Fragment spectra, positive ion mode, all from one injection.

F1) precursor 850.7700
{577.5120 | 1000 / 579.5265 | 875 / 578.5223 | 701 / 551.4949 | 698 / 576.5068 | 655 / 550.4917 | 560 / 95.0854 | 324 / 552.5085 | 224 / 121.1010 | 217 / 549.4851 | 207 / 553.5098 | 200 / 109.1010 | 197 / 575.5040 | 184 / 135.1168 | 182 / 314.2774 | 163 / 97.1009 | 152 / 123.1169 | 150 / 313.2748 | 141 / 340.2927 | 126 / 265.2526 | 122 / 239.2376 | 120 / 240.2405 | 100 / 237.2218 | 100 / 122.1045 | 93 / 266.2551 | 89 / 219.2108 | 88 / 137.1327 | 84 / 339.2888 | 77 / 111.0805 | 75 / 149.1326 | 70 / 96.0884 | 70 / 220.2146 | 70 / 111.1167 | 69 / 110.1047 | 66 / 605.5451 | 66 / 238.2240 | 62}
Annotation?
Fragments with one fitting formula: 149.1326 C11H17+, 137.1327 C10H17+, 135.1168 C10H15+, 123.1169 C9H15+, 121.1010 C9H13+, 111.1167 C8H15+, 111.0805 C7H11O+, 109.1010 C8H13+, 97.1009 C7H13+, 95.0854 C7H11+. Retention time: 1673 s.

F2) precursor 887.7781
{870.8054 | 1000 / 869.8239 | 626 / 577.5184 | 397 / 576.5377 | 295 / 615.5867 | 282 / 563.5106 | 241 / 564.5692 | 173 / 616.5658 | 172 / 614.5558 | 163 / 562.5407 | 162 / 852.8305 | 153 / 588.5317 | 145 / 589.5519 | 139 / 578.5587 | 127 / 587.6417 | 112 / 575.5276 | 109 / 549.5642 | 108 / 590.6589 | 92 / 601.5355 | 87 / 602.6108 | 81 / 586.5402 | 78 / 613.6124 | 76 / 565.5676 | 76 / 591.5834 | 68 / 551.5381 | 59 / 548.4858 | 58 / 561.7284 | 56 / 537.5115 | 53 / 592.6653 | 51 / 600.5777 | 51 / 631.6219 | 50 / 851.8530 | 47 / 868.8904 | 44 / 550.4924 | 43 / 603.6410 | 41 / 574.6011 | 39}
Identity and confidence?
Best ion formula, uncertain: C55H103N2O6+. This ion alone may not settle the call. Retention time: 1639 s.

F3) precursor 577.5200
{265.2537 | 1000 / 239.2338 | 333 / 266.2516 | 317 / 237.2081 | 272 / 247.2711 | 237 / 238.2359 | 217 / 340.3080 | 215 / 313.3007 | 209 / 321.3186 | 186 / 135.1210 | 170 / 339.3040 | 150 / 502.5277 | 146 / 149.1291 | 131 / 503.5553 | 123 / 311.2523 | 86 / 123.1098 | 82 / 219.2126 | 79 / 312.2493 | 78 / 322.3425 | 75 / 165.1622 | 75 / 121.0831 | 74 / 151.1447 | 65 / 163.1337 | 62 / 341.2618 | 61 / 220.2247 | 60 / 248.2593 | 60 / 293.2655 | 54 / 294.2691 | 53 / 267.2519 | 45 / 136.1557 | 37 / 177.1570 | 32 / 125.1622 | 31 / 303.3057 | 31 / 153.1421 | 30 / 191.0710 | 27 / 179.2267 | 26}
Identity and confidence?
Best ion formula, uncertain: C37H69O4+. This scan alone may not settle the call. Retention time: 1665 s.

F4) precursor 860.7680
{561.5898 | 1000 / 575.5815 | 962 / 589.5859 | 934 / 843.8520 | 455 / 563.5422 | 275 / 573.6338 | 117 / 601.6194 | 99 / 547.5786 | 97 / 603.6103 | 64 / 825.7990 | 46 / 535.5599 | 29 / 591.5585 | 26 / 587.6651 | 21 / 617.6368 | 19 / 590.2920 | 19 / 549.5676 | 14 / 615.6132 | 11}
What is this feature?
Best ion formula, uncertain: C54H102NO6+. Retention time: 1649 s.

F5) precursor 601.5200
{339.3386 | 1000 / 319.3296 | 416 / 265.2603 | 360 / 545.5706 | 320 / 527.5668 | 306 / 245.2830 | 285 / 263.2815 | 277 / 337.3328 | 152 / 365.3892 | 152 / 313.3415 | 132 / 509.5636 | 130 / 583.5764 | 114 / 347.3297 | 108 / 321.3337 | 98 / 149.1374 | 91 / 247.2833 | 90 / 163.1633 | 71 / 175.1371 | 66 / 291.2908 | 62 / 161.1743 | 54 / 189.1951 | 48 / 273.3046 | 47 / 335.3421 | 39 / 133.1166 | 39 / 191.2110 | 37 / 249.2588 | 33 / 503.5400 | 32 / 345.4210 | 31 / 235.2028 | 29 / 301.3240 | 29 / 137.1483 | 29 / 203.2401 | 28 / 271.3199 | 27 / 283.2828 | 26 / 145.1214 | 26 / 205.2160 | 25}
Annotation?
Best ion formula, uncertain: C39H69O4+. This scan alone may not settle the call. Much of the strong signal is not assigned to this ion. Retention time: 1672 s.

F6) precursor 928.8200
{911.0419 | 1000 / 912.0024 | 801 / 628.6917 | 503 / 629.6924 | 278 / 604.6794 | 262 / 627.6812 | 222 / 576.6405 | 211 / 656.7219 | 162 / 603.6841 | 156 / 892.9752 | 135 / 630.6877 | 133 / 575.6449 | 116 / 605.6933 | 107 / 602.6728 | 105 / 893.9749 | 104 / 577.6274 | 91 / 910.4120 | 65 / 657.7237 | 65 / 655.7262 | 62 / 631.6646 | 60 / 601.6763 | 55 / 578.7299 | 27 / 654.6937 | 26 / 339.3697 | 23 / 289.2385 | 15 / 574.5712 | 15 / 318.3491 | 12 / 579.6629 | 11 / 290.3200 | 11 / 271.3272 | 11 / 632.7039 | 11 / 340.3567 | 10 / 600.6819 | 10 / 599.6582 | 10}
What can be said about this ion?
Best ion formula, uncertain: C59H108NO6+. The selected precursor is its M+2 isotope peak. Retention time: 1676 s.

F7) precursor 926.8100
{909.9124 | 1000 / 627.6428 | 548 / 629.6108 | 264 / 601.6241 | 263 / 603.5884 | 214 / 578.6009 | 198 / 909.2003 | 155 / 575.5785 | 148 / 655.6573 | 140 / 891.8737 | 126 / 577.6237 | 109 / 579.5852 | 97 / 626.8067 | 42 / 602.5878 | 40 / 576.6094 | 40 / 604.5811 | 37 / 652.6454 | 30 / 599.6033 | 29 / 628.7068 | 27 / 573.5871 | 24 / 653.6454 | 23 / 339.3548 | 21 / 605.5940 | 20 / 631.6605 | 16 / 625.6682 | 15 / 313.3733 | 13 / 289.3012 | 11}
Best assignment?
Best ion formula, uncertain: C59H106NO6+. The selected precursor is its M+2 isotope peak. Retention time: 1671 s.

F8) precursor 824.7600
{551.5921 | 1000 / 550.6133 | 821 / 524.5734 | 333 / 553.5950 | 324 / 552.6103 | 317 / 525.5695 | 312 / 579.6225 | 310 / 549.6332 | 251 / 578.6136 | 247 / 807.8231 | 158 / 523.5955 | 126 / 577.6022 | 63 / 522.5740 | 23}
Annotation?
Best ion formula, uncertain: C51H100NO6+. The selected precursor is its M+2 isotope peak. Retention time: 1665 s.

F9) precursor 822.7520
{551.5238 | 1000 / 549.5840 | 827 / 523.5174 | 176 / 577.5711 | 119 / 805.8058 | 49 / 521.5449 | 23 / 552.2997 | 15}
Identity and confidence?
Best ion formula, uncertain: C51H100NO6+. This scan alone may not settle the call. Retention time: 1673 s.

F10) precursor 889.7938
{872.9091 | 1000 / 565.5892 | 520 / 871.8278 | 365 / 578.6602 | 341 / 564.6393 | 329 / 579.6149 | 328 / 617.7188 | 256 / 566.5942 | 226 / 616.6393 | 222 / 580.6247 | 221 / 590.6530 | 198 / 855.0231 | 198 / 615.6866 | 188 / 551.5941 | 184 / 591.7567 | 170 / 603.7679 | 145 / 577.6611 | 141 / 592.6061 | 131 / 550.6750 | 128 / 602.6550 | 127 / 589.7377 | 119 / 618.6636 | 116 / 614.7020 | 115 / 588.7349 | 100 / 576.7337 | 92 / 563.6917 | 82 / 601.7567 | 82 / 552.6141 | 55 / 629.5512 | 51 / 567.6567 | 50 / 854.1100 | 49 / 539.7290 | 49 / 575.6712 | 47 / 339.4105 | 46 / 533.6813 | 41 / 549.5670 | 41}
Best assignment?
Best ion formula, uncertain: C55H105N2O6+. This ion alone may not settle the call. Retention time: 1668 s.

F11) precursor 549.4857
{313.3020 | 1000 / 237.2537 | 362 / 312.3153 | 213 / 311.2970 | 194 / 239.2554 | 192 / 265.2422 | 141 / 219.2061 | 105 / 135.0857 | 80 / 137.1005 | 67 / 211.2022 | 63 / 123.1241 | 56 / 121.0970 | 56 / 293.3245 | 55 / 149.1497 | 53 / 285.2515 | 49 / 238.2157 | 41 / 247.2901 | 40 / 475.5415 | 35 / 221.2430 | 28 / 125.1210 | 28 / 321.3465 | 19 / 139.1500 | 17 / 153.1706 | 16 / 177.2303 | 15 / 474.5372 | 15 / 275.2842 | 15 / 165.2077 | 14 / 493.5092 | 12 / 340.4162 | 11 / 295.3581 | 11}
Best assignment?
Composition C35H65O4+; not identified further. This scan alone may not settle the call. Much of the strong signal is not assigned to this ion. Retention time: 1643 s.

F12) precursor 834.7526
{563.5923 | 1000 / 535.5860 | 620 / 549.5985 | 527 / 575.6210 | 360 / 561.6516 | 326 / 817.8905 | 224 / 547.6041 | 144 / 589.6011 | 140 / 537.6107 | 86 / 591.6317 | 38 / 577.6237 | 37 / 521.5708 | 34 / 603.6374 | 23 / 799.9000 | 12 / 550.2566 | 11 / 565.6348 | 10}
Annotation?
Composition C52H100NO6+; not identified further. This scan alone may not settle the call. Retention time: 1649 s.

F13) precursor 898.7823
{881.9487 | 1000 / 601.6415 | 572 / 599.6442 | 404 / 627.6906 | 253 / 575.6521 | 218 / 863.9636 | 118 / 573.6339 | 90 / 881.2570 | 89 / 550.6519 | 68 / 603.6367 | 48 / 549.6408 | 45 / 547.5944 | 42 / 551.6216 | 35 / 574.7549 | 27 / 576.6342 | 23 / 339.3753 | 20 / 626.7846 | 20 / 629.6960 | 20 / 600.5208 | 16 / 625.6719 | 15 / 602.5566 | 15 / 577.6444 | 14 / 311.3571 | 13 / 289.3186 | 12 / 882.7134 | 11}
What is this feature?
Best ion formula, uncertain: C57H104NO6+. Retention time: 1644 s.

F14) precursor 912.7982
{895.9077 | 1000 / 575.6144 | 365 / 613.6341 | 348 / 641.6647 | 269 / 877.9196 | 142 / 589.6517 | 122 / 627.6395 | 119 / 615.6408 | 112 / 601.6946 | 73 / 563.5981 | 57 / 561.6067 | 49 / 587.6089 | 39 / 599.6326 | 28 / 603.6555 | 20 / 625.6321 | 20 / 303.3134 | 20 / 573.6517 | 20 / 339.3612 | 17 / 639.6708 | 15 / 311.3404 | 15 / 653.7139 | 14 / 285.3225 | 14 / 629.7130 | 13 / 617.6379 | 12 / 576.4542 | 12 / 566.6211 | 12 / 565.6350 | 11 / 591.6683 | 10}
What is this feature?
Best ion formula, uncertain: C58H106NO6+. Retention time: 1662 s.

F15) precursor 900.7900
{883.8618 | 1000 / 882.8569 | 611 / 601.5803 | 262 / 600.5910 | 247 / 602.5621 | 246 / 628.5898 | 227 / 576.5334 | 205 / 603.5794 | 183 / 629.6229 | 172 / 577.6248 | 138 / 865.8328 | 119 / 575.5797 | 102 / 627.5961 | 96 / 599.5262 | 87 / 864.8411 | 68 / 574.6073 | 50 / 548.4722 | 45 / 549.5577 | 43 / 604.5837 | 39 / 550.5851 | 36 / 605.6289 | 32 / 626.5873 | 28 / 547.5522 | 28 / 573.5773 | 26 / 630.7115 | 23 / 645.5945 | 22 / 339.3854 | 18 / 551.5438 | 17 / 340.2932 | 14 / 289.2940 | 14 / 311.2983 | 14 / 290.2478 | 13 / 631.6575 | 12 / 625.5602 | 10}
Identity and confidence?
Best ion formula, uncertain: C57H104NO6+. The selected precursor is its M+2 isotope peak. Retention time: 1649 s.

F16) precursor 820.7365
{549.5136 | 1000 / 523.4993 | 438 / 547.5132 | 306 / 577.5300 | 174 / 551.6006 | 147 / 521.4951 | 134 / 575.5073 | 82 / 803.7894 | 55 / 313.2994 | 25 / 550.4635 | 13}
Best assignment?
Best ion formula, uncertain: C51H98NO6+. Class: Glycerolipids. Confidence 0.81. Retention time: 1651 s.

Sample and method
Source: Homo sapiens
MS platform: LTQ Orbitrap Velos
Preparation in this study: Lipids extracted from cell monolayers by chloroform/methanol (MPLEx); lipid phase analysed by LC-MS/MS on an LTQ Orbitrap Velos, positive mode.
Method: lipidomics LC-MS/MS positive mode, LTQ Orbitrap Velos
Material: hepatocarcinoma cell line cells
Treatment: Ebola virus infection
Time: 0 h
Extract: chloroform/methanol lipid phase (MPLEx)
Project: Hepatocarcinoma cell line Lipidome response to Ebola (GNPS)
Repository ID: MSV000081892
